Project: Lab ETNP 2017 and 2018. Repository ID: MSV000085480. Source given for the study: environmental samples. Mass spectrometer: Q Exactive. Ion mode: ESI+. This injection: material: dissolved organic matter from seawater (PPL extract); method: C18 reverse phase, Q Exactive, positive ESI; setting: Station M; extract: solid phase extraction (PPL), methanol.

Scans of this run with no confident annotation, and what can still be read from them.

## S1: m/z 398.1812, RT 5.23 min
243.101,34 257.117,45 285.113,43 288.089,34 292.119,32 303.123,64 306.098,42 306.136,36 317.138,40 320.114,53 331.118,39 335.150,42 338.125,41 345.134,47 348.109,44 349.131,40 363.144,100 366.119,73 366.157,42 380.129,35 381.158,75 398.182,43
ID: Composition C19H28NO8+; not identified further.

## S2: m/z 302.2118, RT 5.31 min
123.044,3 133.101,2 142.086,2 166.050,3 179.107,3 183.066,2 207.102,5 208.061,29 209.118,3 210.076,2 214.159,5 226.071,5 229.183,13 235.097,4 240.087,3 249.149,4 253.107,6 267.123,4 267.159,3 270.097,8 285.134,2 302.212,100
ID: Tentative composition C19H28NO2+. A better scan would help confirm this.

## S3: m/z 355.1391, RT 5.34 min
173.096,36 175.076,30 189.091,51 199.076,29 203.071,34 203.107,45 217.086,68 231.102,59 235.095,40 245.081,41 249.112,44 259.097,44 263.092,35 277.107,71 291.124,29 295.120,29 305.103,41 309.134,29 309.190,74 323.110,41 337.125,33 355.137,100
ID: Likely formula C17H22O8 ([M+H]+, ion C17H23O8+).
Annotated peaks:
- 173.096 C12H13O+
- 175.076 C11H11O2+
- 189.091 C12H13O2+
- 203.071 C12H11O3+
- 203.107 C13H15O2+
- 217.086 C13H13O3+
- 231.102 C14H15O3+
- 245.081 C14H13O4+
- 249.112 C14H17O4+
- 259.097 C15H15O4+ loss of C2H8O4
- 263.092 C14H15O5+ loss of C3H8O3
- 277.107 C15H17O5+ loss of C2H6O3
- 305.103 C16H17O6+ loss of CH6O2
- 309.134 C16H21O6+ loss of CH2O2
- 355.137 C17H23O8+ (precursor)

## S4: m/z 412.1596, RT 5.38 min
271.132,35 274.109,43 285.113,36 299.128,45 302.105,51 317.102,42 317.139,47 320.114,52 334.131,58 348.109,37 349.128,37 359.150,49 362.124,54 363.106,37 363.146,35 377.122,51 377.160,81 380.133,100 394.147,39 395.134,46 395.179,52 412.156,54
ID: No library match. Formula: undetermined. Neutral losses: NH3 to 395.134, CH4O to 380.133, H2O + NH3 to 377.122.

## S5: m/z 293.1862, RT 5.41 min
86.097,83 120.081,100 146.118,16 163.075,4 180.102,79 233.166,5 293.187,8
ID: [M+H]+ of C16H24N2O3; a weak lead is COC(=O)C(Cc1ccccc1)NC(=O)C(N)CC(C)C or something close to it. Class: Carboxylic acids and derivatives.
Ranked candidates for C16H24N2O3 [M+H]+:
- COC(=O)C(Cc1ccccc1)NC(=O)C(N)CC(C)C (0.39)
- something else (0.61)
Annotated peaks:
- 86.097 C5H12N+
- 120.081 C8H10N+
- 146.118 C7H16NO2+
- 180.102 C10H14NO2+
- 233.166 C14H21N2O+ loss of C2H4O2
- 293.187 C16H25N2O3+ (precursor)

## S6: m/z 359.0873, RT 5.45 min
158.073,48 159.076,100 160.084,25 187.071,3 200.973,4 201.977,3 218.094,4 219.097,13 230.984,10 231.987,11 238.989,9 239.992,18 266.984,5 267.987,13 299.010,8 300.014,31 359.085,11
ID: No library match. Tentative formulas, best first: C17H15N2O7+ (53% of fragment height). Neutral losses: C3H9N to 300.014. Low-mass fragments fit 159.076 C6H11N2O3+.

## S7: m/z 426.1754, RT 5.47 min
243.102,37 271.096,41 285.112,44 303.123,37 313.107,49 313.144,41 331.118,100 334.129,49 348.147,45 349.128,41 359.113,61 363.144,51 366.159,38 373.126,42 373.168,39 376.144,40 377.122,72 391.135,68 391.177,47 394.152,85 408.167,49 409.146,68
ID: Composition C20H28NO9+; not identified further.

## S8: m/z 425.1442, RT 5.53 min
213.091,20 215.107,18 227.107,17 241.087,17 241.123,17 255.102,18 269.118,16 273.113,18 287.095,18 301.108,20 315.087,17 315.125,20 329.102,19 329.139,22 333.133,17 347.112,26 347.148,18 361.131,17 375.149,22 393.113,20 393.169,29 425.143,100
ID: Composition C20H25O10+; not identified further.
Annotated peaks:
- 213.091 C14H13O2+
- 215.107 C14H15O2+
- 227.107 C15H15O2+
- 241.087 C15H13O3+
- 241.123 C16H17O2+
- 255.102 C16H15O3+
- 269.118 C17H17O3+
- 273.113 C16H17O4+
- 301.108 C17H17O5+
- 315.087 C17H15O6+
- 329.102 C18H17O6+ loss of C2H8O4
- 329.139 C19H21O5+ loss of CH4O5
- 333.133 C18H21O6+ loss of C2H4O4
- 347.112 C18H19O7+ loss of C2H6O3
- 425.143 C20H25O10+ (precursor)
